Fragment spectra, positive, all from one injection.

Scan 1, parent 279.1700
86.097:57[C5H12N+] 95.086:3 113.964:3 120.081:100[C8H10N+] 149.024:15[C8H5O3+] 166.086:9[C9H12NO2+] 213.923:4 214.922:6 223.076:4 237.940:3 279.171:8[C15H23N2O3+ (precursor)]
Call: [M+H]+ of C15H22N2O3; a weak lead is H-Ile-Phe, CCC(C)C(N)C(=O)NC(Cc1ccccc1)C(=O)O or something close to it. Likely class: Carboxylic acids and derivatives. (p = 0.62). Retention time: 6.6 min.
Possible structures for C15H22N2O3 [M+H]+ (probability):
- H-Leu-Phe-OH, CC(C)CC(N)C(=O)NC(Cc1ccccc1)C(=O)O 12%
- H-Phe-Leu-OH, CC(C)CC(NC(=O)C(N)Cc1ccccc1)C(=O)O 6%
- H-Ile-Phe, CCC(C)C(N)C(=O)NC(Cc1ccccc1)C(=O)O 5%
- Phenylalanylisoleucine, CCC(C)C(NC(=O)C(N)Cc1ccccc1)C(=O)O 3%
- something else 74%

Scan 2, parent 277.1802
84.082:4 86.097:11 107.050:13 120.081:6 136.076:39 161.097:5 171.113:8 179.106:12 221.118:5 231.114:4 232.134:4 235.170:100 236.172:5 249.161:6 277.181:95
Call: Losses from the precursor: C2H2O to 235.170. By mass alone: 107.050 C7H7O+, 86.097 C5H12N+. Retention time: 6.6 min.

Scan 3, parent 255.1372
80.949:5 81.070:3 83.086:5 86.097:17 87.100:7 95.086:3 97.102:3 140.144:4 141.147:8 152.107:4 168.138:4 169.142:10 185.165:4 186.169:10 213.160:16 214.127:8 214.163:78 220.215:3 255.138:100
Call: By mass alone: 140.144 C9H18N+, 86.097 C5H12N+, 83.086 C6H11+. Retention time: 6.8 min.

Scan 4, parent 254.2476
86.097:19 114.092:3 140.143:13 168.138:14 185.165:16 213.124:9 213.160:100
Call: Ion formula probably C16H32NO+. The call may need more than this one scan. Some main peaks are unassigned, so the spectrum may be mixed. Retention time: 6.8 min.

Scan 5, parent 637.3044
83.050:11[C5H7O+] 90.978:6 147.117:13[C11H15+] 239.048:6[C11H12O4P+] 337.024:50[C11H15O8P2+] 393.086:20[C15H23O8P2+] 413.054:4[C17H19O8P2+] 469.117:17[C21H27O8P2+] 517.396:4 525.180:53[C25H35O8P2+] 581.243:100[C29H43O8P2+ loss of C4H8] 637.305:37[C33H51O8P2+ (precursor)]
Call: [M+H]+ of C33H50O8P2; best candidate, uncertain: CC(C)(C)c1ccc(OP2(=O)OCC3(CO2)COP(=O)(Oc2ccc(C(C)(C)C)cc2C(C)(C)C)OC3)c(C(C)(C)C)c1. (p = 0.65). Retention time: 7.0 min.
Possible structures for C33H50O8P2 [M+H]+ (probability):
- CC(C)(C)c1ccc(OP2(=O)OCC3(CO2)COP(=O)(Oc2ccc(C(C)(C)C)cc2C(C)(C)C)OC3)c(C(C)(C)C)c1 65%
- something else 35%

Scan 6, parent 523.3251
95.086:1 159.065:2[C7H11O4+] 181.047:3[C7H10NaO4+] 265.252:1 305.245:1 365.267:11[C20H38NaO4+] 381.301:6[C23H41O4+] 403.282:8[C23H40NaO4+] 463.303:42[C25H44NaO6+ loss of C2H4O2] 523.324:100[C27H48NaO8+ (precursor)]
Call: C27H48NaO8+; most likely C27H48O8 as [M+Na]+. No structure assigned. (p = 1.00). Retention time: 7.2 min.
Possible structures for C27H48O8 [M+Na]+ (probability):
- 2,3-diacetyloxypropyl 12-acetyloxyoctadecanoate, CCCCCCC(CCCCCCCCCCC(=O)OCC(COC(C)=O)OC(C)=O)OC(C)=O 30%
- 1,3-diacetyloxypropan-2-yl 12-acetyloxyoctadecanoate, CCCCCCC(CCCCCCCCCCC(=O)OC(COC(C)=O)COC(C)=O)OC(C)=O 13%
- CCCCCCCC(CCCCCCCCCC(=O)OCC(COC(C)=O)OC(C)=O)OC(C)=O 10%
- 2,3-diacetyloxypropyl 10-acetyloxyoctadecanoate, CCCCCCCCC(CCCCCCCCC(=O)OCC(COC(C)=O)OC(C)=O)OC(C)=O 5%
- 2,3-diacetyloxypropyl 3-acetyloxyoctadecanoate, CCCCCCCCCCCCCCCC(CC(=O)OCC(COC(C)=O)OC(C)=O)OC(C)=O 4%
- something else 38%

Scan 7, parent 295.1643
80.948:5 86.097:65[C5H12N+] 90.977:10 91.055:4 119.049:6[C8H7O+] 120.081:8[C8H10N+] 136.076:100[C8H10NO+] 165.054:4 169.990:5 182.081:9[C9H12NO3+] 231.113:4[C13H15N2O2+ loss of C2H8O2] 253.881:4 295.164:17[C15H23N2O4+ (precursor)]
Call: [M+H]+ of C15H22N2O4; probably Ile-Tyr, CCC(C)C(N)C(=O)NC(Cc1ccc(O)cc1)C(=O)O or a near isomer. (p = 0.74). Retention time: 7.4 min.
Possible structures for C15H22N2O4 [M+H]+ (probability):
- H-Leu-Tyr-OH, CC(C)CC(N)C(=O)NC(Cc1ccc(O)cc1)C(=O)O 30%
- Ile-Tyr, CCC(C)C(N)C(=O)NC(Cc1ccc(O)cc1)C(=O)O 6%
- H-Tyr-Leu-OH, CC(C)CC(NC(=O)C(N)Cc1ccc(O)cc1)C(=O)O 6%
- something else 58%

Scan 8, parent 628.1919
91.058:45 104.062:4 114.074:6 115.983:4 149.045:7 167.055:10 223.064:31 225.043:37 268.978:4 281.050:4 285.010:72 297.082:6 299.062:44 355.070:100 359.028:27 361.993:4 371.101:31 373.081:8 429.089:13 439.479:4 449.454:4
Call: Likely siloxane background ion. (p = 0.95). Retention time: 7.4 min.

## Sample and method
Acquired on: Q Exactive
Method: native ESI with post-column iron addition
Extract: PPL SPE, acidified to pH 2
Run type: medium control
Medium: iron-free medium
Dataset: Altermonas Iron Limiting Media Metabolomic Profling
